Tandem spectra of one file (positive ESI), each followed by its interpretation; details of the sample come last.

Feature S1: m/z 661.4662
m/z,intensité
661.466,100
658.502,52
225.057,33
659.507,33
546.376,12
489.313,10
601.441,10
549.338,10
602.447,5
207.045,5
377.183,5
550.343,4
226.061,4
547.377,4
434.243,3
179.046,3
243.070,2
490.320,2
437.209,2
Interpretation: Ion formula probably C37H66NaO8+. A better scan would help confirm this. Observed at 10.2 min.

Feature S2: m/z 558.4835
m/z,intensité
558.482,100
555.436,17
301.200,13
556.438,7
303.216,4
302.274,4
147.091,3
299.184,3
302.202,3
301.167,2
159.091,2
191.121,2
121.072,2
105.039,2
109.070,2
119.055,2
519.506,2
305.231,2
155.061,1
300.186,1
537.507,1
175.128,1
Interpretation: Formula: undetermined. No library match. Observed at 10.2 min.

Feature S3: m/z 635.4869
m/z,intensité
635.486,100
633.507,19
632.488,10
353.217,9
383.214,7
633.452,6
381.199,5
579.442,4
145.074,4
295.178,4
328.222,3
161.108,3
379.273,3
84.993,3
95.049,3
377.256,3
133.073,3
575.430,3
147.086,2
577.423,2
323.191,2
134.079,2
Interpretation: Small ions: 95.049 C6H7O+. Formula: undetermined. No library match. Observed at 10.4 min.

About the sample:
Source: Sarcophyton glaucum
Instrument: maXis
Preparation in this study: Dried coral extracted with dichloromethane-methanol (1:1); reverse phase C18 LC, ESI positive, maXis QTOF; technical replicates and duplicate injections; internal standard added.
This injection: setting: Wonder Channel; latitude and longitude as deposited: 7.18 N, 134.36 E; material: soft coral crude extract; strain: S. glaucum clade F; method: C18 reverse phase, ESI positive, maXis; extract: dichloromethane-methanol (1:1)
Study: Sarcophyton coral samples from Palau
